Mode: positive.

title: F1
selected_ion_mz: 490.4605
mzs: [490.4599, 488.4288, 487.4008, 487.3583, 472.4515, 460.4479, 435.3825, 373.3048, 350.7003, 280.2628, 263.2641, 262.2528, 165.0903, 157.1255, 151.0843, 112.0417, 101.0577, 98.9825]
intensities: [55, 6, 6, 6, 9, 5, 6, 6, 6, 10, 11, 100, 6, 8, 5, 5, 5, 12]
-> Ion formula probably C32H60NO2+. Likely class: Fatty Acyls. Retention time: 544 s.
Fragment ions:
- 490.4599 C32H60NO2+ (precursor)
- 472.4515 C32H58NO+
- 460.4479 C31H58NO+
- 280.2628 C18H34NO+
- 262.2528 C18H32N+
- 165.0903 C10H13O2+

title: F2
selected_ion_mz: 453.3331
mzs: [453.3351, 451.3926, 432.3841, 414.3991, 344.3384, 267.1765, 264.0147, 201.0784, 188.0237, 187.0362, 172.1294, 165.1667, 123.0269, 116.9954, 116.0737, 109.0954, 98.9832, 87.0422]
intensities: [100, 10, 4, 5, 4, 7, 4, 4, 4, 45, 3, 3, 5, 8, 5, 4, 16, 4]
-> Ion formula probably C30H45O3+. A better scan would help confirm this. Retention time: 553 s.

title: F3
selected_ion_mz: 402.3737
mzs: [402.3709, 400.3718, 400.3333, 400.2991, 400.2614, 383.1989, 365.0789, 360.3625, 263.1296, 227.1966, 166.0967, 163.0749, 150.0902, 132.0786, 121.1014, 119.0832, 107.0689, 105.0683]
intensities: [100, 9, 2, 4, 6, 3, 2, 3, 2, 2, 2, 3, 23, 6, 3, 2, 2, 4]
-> Ion formula probably C27H48NO+. Retention time: 544 s.

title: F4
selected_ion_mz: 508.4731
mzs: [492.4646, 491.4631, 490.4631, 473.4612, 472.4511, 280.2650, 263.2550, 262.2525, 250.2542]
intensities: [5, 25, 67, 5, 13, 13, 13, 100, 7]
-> A weak lead: Cer 32:2;O2, C32H61NO3, [M+H]+. Retention time: 543 s.
Fragment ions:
- 490.4631 C32H60NO2+
- 472.4511 C32H58NO+
- 262.2525 C18H32N+

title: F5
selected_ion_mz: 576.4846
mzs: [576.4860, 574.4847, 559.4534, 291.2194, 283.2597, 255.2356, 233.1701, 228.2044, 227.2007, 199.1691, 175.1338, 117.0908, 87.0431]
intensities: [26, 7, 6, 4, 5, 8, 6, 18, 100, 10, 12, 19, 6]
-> [M+NH4]+ of C32H62O7; a weak lead is CCCCCCCCCCCC(=O)OCCOCCOCCOCCOC(=O)CCCCCCCCCCC or something close to it. Likely class: Glycerolipids. Retention time: 555 s.
Structure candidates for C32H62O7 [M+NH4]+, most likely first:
- CCCCCCCCCCCC(=O)OCCOCCOCCOCCOC(=O)CCCCCCCCCCC (0.59)
- something else (0.41)
Fragment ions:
- 576.4860 C32H66NO7+ (precursor)
- 559.4534 C32H63O7+
- 227.2007 C14H27O2+
- 199.1691 C12H23O2+
- 117.0908 C6H13O2+
- 87.0431 C4H7O2+

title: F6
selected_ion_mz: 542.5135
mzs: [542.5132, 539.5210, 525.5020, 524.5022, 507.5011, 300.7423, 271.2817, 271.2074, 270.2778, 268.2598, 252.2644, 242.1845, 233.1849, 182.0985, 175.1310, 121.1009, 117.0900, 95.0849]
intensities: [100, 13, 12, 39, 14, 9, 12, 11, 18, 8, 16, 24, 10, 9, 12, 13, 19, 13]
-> Ion formula probably C33H68NO4+. Retention time: 545 s.

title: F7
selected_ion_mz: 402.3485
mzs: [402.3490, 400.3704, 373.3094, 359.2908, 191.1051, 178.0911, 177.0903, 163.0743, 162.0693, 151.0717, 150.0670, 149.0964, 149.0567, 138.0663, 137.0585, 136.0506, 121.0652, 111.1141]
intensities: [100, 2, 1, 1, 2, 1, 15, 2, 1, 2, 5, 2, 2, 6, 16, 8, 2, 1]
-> Small ions: 149.0964 C10H13O+, 121.0652 C8H9O+. Retention time: 551 s.

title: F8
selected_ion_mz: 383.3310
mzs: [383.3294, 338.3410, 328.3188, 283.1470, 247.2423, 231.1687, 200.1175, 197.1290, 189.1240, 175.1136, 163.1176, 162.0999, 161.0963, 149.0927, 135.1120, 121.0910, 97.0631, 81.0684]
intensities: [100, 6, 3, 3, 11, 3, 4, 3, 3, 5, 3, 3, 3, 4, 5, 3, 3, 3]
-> The ion is C27H43O+. Retention time: 551 s.

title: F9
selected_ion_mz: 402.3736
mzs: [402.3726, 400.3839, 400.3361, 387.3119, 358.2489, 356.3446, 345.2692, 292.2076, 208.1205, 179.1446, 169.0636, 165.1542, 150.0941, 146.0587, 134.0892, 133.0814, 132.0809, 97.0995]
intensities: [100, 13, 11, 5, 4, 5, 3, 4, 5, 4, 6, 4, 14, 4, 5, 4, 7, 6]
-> Ion formula probably C27H48NO+. A better scan would help confirm this. Retention time: 545 s.

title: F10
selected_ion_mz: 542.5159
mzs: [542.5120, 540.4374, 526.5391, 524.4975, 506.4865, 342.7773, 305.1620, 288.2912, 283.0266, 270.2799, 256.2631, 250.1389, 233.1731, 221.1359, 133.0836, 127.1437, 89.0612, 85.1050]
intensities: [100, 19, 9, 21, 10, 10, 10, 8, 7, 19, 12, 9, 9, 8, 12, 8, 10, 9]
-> The ion is C33H68NO4+. A better scan would help confirm this. Retention time: 544 s.

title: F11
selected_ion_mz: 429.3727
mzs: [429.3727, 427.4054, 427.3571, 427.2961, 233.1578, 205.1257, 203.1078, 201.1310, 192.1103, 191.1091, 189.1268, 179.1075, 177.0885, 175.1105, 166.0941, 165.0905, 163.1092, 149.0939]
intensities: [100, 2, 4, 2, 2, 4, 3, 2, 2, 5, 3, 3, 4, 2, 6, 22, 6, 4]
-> The ion is C29H49O2+. Retention time: 546 s.

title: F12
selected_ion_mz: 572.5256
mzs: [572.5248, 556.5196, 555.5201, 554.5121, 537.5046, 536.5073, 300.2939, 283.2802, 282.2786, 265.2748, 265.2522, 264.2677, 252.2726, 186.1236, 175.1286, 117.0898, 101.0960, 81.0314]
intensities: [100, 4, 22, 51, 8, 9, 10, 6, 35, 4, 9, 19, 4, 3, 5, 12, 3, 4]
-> Ion C34H70NO5+, likely [M+H]+ of C34H69NO5; structure open. Likely class: Sphingolipids. Retention time: 550 s.
Fragment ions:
- 572.5248 C34H70NO5+ (precursor)
- 554.5121 C34H68NO4+
- 282.2786 C18H36NO+
- 265.2522 C18H33O+
- 264.2677 C18H34N+
- 117.0898 C6H13O2+
- 101.0960 C6H13O+

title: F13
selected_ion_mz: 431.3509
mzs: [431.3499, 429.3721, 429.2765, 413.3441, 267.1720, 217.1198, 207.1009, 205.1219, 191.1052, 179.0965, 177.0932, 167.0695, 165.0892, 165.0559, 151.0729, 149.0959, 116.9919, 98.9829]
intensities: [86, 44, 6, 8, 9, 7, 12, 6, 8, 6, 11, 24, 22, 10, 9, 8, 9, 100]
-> Ion formula probably C28H47O3+. A better scan would help confirm this. Much of the strong signal is not assigned to this ion. Retention time: 552 s.

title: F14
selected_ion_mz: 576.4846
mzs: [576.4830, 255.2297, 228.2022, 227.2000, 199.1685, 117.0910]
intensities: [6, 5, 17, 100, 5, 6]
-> [M+NH4]+ of C32H62O7; a weak lead is CCCCCCCCCCCC(=O)OCCOCCOCCOCCOC(=O)CCCCCCCCCCC or something close to it. Likely class: Glycerolipids. Retention time: 554 s.
Structure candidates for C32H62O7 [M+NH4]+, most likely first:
- CCCCCCCCCCCC(=O)OCCOCCOCCOCCOC(=O)CCCCCCCCCCC (0.63)
- something else (0.37)
Fragment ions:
- 576.4830 C32H66NO7+ (precursor)
- 255.2297 C16H31O2+
- 227.2000 C14H27O2+
- 199.1685 C12H23O2+
- 117.0910 C6H13O2+

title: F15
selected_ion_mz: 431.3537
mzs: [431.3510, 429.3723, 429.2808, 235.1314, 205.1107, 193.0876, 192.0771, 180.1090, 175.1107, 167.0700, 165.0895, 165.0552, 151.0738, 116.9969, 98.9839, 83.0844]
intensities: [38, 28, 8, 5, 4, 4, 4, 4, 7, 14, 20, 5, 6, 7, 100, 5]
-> The ion is C28H47O3+. A better scan would help confirm this. Much of the strong signal is not assigned to this ion. Retention time: 552 s.

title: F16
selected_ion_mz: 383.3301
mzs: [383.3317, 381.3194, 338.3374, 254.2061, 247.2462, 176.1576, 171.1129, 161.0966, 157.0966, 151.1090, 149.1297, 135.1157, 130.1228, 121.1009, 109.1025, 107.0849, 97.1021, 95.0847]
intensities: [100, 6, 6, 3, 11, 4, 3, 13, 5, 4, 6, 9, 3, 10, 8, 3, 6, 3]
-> The ion is C27H43O+. Retention time: 552 s.

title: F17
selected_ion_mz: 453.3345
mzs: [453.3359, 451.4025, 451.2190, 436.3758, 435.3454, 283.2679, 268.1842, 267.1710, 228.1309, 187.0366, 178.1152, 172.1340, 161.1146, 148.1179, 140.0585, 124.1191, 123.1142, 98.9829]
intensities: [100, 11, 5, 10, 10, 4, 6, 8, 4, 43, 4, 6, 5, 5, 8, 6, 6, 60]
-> The ion is C30H45O3+. A better scan would help confirm this. Much of the strong signal is not assigned to this ion. Retention time: 554 s.

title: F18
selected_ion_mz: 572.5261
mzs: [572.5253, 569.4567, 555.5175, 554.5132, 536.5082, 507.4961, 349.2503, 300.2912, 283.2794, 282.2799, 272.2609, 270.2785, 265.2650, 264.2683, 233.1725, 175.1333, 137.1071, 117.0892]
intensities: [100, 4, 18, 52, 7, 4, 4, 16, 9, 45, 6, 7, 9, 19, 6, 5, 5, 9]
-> A weak lead: Cer 34:0;O4, C34H69NO5, [M+H]+. A better scan would help confirm this. Retention time: 550 s.
Fragment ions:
- 572.5253 C34H70NO5+ (precursor)
- 554.5132 C34H68NO4+
- 282.2799 C18H36NO+
- 270.2785 C17H36NO+
- 264.2683 C18H34N+
- 175.1333 C9H19O3+

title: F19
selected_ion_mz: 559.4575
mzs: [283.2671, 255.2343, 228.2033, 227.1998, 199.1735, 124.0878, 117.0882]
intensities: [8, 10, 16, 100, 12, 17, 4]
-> Ion C32H63O7+, likely [M+H]+ of C32H62O7; structure open. A better scan would help confirm this. Retention time: 555 s.
Structure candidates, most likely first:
- CCCCCCCCCCCC(=O)OCCOCCOCCOCCOC(=O)CCCCCCCCCCC as [M+H]+ (0.45)
- CCCCCCCCCCCC(=O)OCCOCCOCCOCCOCCOCCOCCCCCCCC as [M+H-H2O]+ (0.07)
- something else (0.48)
Fragment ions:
- 227.1998 C14H27O2+

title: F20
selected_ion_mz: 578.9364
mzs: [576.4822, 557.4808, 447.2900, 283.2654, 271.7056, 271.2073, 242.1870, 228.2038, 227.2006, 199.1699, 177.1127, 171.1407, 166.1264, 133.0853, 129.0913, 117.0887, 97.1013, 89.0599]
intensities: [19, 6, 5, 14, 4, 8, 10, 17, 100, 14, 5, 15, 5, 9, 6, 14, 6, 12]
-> Small ions: 129.0913 C7H13O2+, 97.1013 C7H13+, 89.0599 C4H9O2+. Retention time: 556 s.

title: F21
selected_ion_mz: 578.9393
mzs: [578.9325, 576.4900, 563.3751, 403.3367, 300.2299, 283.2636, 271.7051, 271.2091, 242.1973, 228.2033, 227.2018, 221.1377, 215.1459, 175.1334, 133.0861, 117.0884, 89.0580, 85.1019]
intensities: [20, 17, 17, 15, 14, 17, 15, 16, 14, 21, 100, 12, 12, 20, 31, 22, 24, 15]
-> Small ions: 133.0861 C6H13O3+, 85.1019 C6H13+. Possible markers: 133.0861 (polyethylene glycol unit). Retention time: 557 s.

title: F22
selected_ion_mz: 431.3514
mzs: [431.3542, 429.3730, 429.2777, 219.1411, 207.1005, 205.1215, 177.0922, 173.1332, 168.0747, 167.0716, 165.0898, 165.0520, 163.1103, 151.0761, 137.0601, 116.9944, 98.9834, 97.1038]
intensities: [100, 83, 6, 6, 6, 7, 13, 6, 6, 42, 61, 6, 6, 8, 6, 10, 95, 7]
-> The ion is C28H47O3+. A better scan would help confirm this. Retention time: 554 s.

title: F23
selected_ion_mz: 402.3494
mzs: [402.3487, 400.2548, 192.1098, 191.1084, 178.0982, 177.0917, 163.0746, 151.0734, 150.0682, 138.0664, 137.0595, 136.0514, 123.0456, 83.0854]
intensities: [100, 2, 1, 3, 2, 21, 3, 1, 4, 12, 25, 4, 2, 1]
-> Formula candidates: C23H49NO2P+, score 0.09. Retention time: 549 s.

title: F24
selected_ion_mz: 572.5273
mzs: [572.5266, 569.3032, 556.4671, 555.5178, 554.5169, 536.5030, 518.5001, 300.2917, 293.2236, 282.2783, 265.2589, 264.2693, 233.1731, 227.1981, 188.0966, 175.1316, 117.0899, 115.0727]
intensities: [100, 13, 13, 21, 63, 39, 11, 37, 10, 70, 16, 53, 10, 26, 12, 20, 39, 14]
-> Ion formula probably C34H70NO5+. Retention time: 549 s.

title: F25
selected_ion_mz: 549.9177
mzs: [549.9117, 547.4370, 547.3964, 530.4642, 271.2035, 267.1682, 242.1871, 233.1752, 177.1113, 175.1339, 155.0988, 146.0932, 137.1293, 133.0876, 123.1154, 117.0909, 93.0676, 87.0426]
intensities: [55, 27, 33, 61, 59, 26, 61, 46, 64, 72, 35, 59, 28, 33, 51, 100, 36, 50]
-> Unknown. Retention time: 546 s.

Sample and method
Sample origin: Homo sapiens
Mass spectrometer: maXis
Preparation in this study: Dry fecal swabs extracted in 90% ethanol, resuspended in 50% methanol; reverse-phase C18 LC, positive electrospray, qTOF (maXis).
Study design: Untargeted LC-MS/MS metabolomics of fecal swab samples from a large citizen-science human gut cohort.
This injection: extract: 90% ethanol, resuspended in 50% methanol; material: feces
Study: AmericanGut3K dataset
MassIVE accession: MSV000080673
